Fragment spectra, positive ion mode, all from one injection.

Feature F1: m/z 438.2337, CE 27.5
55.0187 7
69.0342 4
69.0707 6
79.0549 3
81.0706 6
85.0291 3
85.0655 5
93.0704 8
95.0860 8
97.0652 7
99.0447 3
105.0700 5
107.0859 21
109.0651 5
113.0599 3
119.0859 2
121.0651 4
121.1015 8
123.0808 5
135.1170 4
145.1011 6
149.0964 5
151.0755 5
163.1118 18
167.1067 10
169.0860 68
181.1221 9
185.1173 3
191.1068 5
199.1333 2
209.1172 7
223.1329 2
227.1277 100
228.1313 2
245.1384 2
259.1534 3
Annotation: Tentative formulas, best first: C19H36NO10+, score 0.81. If right, neutral C19H32O10, [M+NH4]+. Assuming C19H36NO10+: peaks explained: 227.1277 C12H19O4+, 209.1172 C12H17O3+, 191.1068 C12H15O2+, 181.1221 C11H17O2+, 169.0860 C9H13O3+, 167.1067 C10H15O2+, 163.1118 C11H15O+, 151.0755 C9H11O2+, 149.0964 C10H13O+, 145.1011 C11H13+, 135.1170 C10H15+, 123.0808 C8H11O+, 121.1015 C9H13+, 121.0651 C8H9O+, 109.0651 C7H9O+, 107.0859 C8H11+, 105.0700 C8H9+, 97.0652 C6H9O+, 95.0860 C7H11+, 93.0704 C7H9+, 85.0655 C5H9O+, 81.0706 C6H9+, 69.0707 C5H9+, 55.0187 C3H3O+.

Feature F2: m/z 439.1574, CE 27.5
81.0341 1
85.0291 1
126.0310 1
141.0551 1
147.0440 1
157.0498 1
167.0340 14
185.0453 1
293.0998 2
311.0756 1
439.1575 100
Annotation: Mass differences fit C6H10O4 to 293.0998. Tentative formulas, best first: C19H28NaO10+, score 0.78. If right, neutral C19H28O10, [M+Na]+. Assuming C19H28NaO10+: assigned ions: 311.0756 C14H15O8+, 293.0998 C13H18NaO6+, 185.0453 C8H9O5+, 167.0340 C8H7O4+, 157.0498 C7H9O4+, 147.0440 C9H7O2+, 141.0551 C7H9O3+, 81.0341 C5H5O+.

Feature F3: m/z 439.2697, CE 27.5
55.0552 14 C4H7+
57.0344 9 C3H5O+
59.0500 5 C3H7O+
67.0551 100 C5H7+
69.0708 5 C5H9+
71.0500 5 C4H7O+
79.0549 15 C6H7+
81.0342 30 C5H5O+
81.0707 27 C6H9+
83.0498 6 C5H7O+
83.0863 17 C6H11+
85.0292 21 C4H5O2+
85.0656 4
91.0549 20 C7H7+
93.0705 10 C7H9+
95.0498 16 C6H7O+
95.0862 11 C7H11+
105.0704 11 C8H9+
107.0860 6 C8H11+
109.1017 69 C8H13+
111.0808 9 C7H11O+
119.0859 15 C9H11+
121.1017 6 C9H13+
129.0703 6 C10H9+
131.0858 5 C10H11+
133.1019 5 C10H13+
137.0967 4 C9H13O+
147.1169 8 C11H15+
149.0965 3
155.1064 5 C9H15O2+
157.1017 7 C12H13+
173.1174 19 C9H17O3+
175.1120 8 C12H15O+
193.1226 33 C12H17O2+
211.1331 43 C12H19O3+
439.2711 85 C24H39O7+ precursor
Annotation: Ion C24H39O7+, likely [M+H]+ of C24H38O7; structure open. Estimated probability 0.75.

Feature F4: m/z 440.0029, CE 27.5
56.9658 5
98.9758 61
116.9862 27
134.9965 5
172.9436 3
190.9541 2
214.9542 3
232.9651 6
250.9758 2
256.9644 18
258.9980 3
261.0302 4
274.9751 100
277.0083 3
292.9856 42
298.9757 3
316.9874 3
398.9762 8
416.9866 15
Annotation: Reads as inorganic or metal-containing ion. Estimated probability 0.80.

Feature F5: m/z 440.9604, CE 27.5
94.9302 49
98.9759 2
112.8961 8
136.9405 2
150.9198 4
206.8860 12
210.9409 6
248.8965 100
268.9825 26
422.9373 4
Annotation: Reads as inorganic or metal-containing ion. Estimated probability 0.65.

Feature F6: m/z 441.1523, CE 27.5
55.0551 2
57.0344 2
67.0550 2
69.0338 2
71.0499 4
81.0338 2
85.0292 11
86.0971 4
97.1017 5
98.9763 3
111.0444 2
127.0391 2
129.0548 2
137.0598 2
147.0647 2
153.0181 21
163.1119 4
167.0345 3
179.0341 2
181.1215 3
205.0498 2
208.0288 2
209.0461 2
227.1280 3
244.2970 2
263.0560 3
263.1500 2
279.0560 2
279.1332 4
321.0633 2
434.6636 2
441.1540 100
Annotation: By mass alone: 163.1119 C11H15O+, 137.0598 C8H9O2+, 129.0548 C6H9O3+, 127.0391 C6H7O3+, 111.0444 C6H7O2+, 97.1017 C7H13+, 81.0338 C5H5O+, 69.0338 C4H5O+.

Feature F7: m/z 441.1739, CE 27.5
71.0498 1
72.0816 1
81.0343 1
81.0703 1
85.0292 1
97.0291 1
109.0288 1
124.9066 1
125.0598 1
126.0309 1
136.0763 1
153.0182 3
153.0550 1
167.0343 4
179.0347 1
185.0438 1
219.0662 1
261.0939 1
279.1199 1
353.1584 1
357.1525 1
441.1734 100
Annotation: By mass alone: 153.0550 C8H9O3+, 136.0763 C8H10NO+, 125.0598 C7H9O2+, 109.0288 C6H5O2+, 81.0703 C6H9+. Commonly read as 136.0763 (tyrosine immonium), though other structures fit.

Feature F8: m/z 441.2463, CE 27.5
81.0706 1 C6H9+
153.0184 1 C7H5O4+
165.0918 1 C10H13O2+
203.0524 2 C6H12NaO6+
205.0774 1
251.0830 1
279.0776 1
279.1941 1 C15H28NaO3+
409.1837 1
441.2467 100 C21H38NaO8+ precursor
Annotation: Tentative composition C21H38NaO8+. Estimated probability 0.74.
Ranked candidates for C21H38O8 [M+Na]+: Pumilaside A, CC(C)C1CCC2(C)C(O)CCC(C)(O)C2C1OC1OC(CO)C(O)C(O)C1O: 15%; C=CC(C)(O)CCC=C(C)CCC(O)C(C)(C)OC1OC(CO)C(O)C(O)C1O: 7%; C=CC(C)(O)CCC(C)=CCCC(O)C(C)(C)OC1OC(CO)C(O)C(O)C1O: 4%; something else: 74%

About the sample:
Study organism: Bergenia purpurascens
Mass spectrometer: Q Exactive
Study: Reference metabolome of Bergenia purpurascens, several tissues, redundant spectra removed
